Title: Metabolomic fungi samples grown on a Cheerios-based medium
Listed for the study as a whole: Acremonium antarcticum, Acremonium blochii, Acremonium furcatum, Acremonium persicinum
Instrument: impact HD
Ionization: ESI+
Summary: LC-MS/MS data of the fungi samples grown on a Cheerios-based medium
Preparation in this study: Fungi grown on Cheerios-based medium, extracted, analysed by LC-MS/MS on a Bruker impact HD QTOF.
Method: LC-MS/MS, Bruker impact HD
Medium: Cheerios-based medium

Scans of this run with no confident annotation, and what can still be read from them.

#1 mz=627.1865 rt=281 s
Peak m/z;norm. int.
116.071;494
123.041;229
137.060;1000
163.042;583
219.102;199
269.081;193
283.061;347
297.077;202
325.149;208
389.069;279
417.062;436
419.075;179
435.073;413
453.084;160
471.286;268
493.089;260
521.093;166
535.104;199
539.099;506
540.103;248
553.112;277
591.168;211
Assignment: Precursor loses 2 H2O to 591.168. Small ions: 116.071 C5H10NO2+. Tentative formulas, best first: C30H31N2O13+, score 0.44. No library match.

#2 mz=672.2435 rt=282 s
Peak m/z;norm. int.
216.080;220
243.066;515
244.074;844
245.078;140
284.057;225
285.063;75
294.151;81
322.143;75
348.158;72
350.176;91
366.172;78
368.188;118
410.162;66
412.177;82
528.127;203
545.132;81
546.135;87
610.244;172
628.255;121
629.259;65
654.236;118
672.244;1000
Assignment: Precursor loses H2O to 654.236, CO2 to 628.255. Tentative formulas, best first: C26H42NO19+, score 0.26; C32H38N3O13+, score 0.13; C25H42N3O18+, score 0.09. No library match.

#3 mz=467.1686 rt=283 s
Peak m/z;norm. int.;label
163.040;175;C9H7O3+
215.072;36;
225.092;66;
253.087;154;
254.093;31;
255.065;53;
267.067;49;
269.082;206;
270.086;35;
283.134;132;
285.114;139;
286.116;33;
295.096;31;
297.077;492;
298.081;95;
325.145;117;
329.103;1000;
330.107;216;
331.110;31;
367.158;39;
385.166;48;
407.147;49;C22H24NaO6+ loss of C2H4O2
Assignment: Ion C24H28NaO8+, likely [M+Na]+ of C24H28O8; structure open. This ion alone may not settle the call. Estimated probability 0.84.

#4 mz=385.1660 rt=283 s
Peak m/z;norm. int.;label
149.060;155;C9H9O2+
163.040;138;C9H7O3+
179.072;342;C10H11O3+
180.075;50;
211.075;52;C14H11O2+
215.073;59;C13H11O3+
225.092;71;C15H13O2+
239.071;116;C15H11O3+
241.085;44;C15H13O3+
253.087;108;C16H13O3+
255.066;260;C15H11O4+
267.066;179;C16H11O4+
268.071;50;
269.082;1000;C16H13O4+
270.086;159;
281.082;39;
295.099;154;C18H15O4+ loss of C4H10O2
296.102;40;
297.077;373;C17H13O5+ loss of C5H12O
298.082;55;
325.145;82;C20H21O4+ loss of C2H4O2
329.104;155;C18H17O6+ loss of C4H8
Assignment: Tentative composition C22H25O6+. Estimated probability 0.78.

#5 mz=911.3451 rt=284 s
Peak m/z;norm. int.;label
123.044;92;
221.118;98;
223.095;120;C10H16NaO4+
285.106;77;
297.075;225;
309.149;86;
325.144;383;
329.102;202;
341.176;153;
353.142;197;
363.158;336;
367.175;77;
385.169;210;
407.148;518;
408.155;75;
453.161;75;
467.169;1000;
468.172;225;
469.205;94;
471.221;75;
472.187;76;
499.202;78;
Assignment: Ion C48H56NaO16+, likely [2M+Na]+ of C24H28O8; structure open. This ion alone may not settle the call. Estimated probability 0.85.

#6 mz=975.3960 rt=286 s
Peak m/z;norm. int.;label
189.053;77;C9H10NaO3+
219.102;94;
285.113;201;
286.116;44;
309.150;88;
310.152;26;
329.103;28;
331.131;47;
341.176;126;
342.180;35;
363.158;321;
364.162;60;
385.166;60;
395.183;24;
407.147;375;
408.151;103;
423.180;22;
441.188;23;
467.169;1000;
468.172;255;
469.175;51;
499.196;47;
Assignment: Ion C50H64NaO18+, likely [2M+Na]+ of C25H32O9; structure open. This ion alone may not settle the call. Estimated probability 0.86.

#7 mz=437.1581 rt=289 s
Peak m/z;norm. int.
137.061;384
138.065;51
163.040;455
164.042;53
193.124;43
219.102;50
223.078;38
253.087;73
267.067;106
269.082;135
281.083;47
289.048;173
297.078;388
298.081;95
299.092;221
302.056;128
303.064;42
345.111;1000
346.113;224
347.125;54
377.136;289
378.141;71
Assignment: Precursor loses C2H4O2 to 377.136. Tentative formulas, best first: C20H25N2O9+, score 0.12. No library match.

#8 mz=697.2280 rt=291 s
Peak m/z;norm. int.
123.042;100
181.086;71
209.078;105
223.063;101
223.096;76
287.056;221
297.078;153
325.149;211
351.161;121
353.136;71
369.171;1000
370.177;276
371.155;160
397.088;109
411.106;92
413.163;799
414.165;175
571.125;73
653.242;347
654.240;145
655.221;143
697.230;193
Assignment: Precursor loses C2H2O to 655.221, CO2 to 653.242. No formula scored well. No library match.

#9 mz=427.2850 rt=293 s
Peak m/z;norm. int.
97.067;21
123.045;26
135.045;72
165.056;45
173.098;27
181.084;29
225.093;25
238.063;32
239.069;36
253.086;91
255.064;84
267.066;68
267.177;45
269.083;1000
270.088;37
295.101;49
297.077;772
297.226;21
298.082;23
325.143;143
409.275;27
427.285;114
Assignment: Tentative composition C27H39O4+. A better scan would help confirm this. Some main peaks are unassigned, so the spectrum may be mixed.

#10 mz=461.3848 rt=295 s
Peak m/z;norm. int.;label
81.071;522;C6H9+
83.088;153;
95.087;989;C7H11+
97.102;148;C7H13+
107.086;132;C8H11+
109.102;540;C8H13+
121.102;220;C9H13+
123.117;599;C9H15+
135.117;390;C10H15+
137.135;176;C10H17+
141.129;322;C9H17O+
149.134;278;C11H17+
163.149;198;C12H19+
269.083;454;
270.087;272;
297.077;1000;
298.080;552;
361.348;340;C25H45O+
379.359;352;C25H47O2+ loss of CH6O4
380.363;225;
407.352;313;C26H47O3+ loss of 3 H2O
408.358;143;
Assignment: Ion C26H53O6+, likely [M+H]+ of C26H52O6; structure open. A better scan would help confirm this. Estimated probability 0.84.
Chance of each structure for C26H52O6 [M+H]+: 2,16,17,21-tetrahydroxyhexacosanoic acid, CCCCCC(O)CCCC(O)C(O)CCCCCCCCCCCCCC(O)C(=O)O (9%) | [1,2,2,3,3-pentakis(hydroxymethyl)cycloicosyl]methanol, OCC1(CO)CCCCCCCCCCCCCCCCCC(CO)(CO)C1(CO)CO (3%) | something else (88%)

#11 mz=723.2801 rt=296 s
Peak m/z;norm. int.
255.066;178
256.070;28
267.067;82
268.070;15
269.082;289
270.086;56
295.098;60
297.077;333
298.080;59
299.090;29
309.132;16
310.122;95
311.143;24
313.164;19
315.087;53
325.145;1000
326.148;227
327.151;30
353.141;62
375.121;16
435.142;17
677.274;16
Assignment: Tentative formulas, best first: C30H47N2O18+, score 0.20; C37H43N2O13+, score 0.11. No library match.

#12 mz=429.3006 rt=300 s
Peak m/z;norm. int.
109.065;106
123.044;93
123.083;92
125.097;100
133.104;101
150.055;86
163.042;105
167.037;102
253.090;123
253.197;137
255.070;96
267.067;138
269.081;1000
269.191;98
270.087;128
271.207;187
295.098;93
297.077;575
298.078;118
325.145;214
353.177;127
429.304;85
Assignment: Ion formula C27H41O4+; adduct and structure open. A better scan would help confirm this. Some main peaks are unassigned, so the spectrum may be mixed.

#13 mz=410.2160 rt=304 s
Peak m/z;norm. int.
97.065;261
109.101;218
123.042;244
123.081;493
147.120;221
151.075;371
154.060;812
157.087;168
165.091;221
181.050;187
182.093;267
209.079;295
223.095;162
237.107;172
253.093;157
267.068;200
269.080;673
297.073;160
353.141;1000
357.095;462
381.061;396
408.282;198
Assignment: No formula scored well. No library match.

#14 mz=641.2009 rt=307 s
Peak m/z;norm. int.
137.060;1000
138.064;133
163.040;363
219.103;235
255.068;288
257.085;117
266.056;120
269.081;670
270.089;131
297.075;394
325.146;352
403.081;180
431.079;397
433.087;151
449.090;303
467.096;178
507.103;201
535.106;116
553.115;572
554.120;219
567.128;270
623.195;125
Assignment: Precursor loses H2O to 623.195. No formula scored well. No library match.

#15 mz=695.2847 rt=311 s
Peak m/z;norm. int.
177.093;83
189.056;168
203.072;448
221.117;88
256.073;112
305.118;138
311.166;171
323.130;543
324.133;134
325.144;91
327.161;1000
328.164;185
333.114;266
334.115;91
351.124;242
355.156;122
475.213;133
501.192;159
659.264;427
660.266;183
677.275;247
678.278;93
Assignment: Precursor loses H2O to 677.275, 2 H2O to 659.264. Tentative formulas, best first: C36H43N2O12+, score 0.16. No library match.

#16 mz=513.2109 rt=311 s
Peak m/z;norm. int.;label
123.043;147;
130.065;90;
177.088;227;
181.085;82;
197.080;114;
207.101;180;
209.082;700;C11H13O4+
210.084;152;
223.059;65;
233.116;115;C14H17O3+
253.141;65;
267.125;69;C14H19O5+
283.148;60;C22H19+
343.119;153;C19H19O6+
363.089;118;
365.098;168;
367.157;122;C22H23O5+
379.116;189;
421.167;61;C25H25O6+ loss of C3H8O3
453.190;1000;C26H29O7+ loss of C2H4O2
454.194;290;
511.405;110;
Assignment: Tentative composition C28H33O9+. A better scan would help confirm this. Estimated probability 0.73.
Chance of each structure for C28H32O9 [M+H]+: Citrifuran D, CCC=CC=CC1(C)OC(CC2CC3OC(C)C(C)c4c(C)c(O)c(C(=O)O)c(c43)O2)=C(C(=O)O)C1=O (24%) | something else (76%)

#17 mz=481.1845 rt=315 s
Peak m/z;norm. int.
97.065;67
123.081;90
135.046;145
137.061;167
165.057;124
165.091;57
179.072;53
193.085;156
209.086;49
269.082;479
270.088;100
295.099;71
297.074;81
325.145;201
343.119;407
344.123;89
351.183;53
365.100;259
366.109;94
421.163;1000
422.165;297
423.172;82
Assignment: Precursor loses C2H4O2 to 421.163. Tentative formulas, best first: C22H29N2O10+, score 0.08. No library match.

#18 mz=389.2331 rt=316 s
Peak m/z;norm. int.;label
131.085;153;C10H11+
145.102;221;C11H13+
157.102;126;C12H13+
159.081;263;C11H11O+
159.118;517;C12H15+
173.097;245;C12H13O+
174.104;246;
187.113;845;C13H15O+
188.116;146;
201.093;226;C13H13O2+
205.123;115;C13H17O2+
211.061;146;C10H11O5+
215.107;1000;C14H15O2+
216.110;159;
233.119;283;C14H17O3+
243.103;309;C15H15O3+
261.114;314;C15H17O4+
299.238;397;C21H31O+ loss of C2H2O4
300.242;102;
343.229;159;C22H31O3+ loss of CH2O2
361.241;117;C22H33O4+ loss of CO
389.233;172;C23H33O5+ precursor
Assignment: Tentative composition C23H33O5+. Estimated probability 0.61.

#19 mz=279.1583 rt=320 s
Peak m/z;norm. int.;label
95.086;28;
109.103;36;
119.087;79;C9H11+
121.029;92;C7H5O2+
123.043;35;
123.079;152;
123.117;31;
135.080;46;C9H11O+
149.024;1000;C8H5O3+
150.025;140;
157.017;32;
179.106;29;
182.192;30;
191.070;32;
191.108;30;
201.050;29;
Assignment: Tentatively Dibutyl phthalate, CCCCOC(=O)c1ccccc1C(=O)OCCCC or a related isomer (C16H22O4, [M+H]+). Class: Benzene and substituted derivatives. Estimated probability 0.60.
Chance of each structure for C16H22O4 [M+H]+: Dibutyl phthalate, CCCCOC(=O)c1ccccc1C(=O)OCCCC (29%) | Octyl hydrogen phthalate, CCCCCCCCOC(=O)c1ccccc1C(=O)O (5%) | Butyl isobutyl phthalate, CCCCOC(=O)c1ccccc1C(=O)OCC(C)C (4%) | Diisobutyl phthalate, CC(C)COC(=O)c1ccccc1C(=O)OCC(C)C (4%) | something else (58%)

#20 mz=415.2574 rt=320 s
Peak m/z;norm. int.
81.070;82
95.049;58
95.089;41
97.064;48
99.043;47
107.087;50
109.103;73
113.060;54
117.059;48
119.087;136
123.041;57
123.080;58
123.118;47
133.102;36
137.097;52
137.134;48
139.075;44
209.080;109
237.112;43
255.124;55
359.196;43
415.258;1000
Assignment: Precursor loses C4H8 to 359.196. Small ions: 137.134 C10H17+, 119.087 C9H11+, 109.103 C8H13+, 107.087 C8H11+. No formula scored well. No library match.

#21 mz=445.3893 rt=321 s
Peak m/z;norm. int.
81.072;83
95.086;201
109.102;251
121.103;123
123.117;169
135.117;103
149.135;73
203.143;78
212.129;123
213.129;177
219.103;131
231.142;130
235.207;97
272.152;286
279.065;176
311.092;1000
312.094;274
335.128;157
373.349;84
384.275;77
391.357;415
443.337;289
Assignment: Ion formula C26H53O5+; adduct and structure open. A better scan would help confirm this. Some main peaks are unassigned, so the spectrum may be mixed.

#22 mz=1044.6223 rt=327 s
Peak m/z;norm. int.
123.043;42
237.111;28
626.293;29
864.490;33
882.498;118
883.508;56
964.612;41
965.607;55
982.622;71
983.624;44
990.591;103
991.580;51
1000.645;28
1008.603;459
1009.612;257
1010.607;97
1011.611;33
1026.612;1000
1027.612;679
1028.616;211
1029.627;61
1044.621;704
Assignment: Precursor loses H2O to 1026.612, 2 H2O to 1008.603, 3 H2O to 990.591. No formula scored well. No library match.
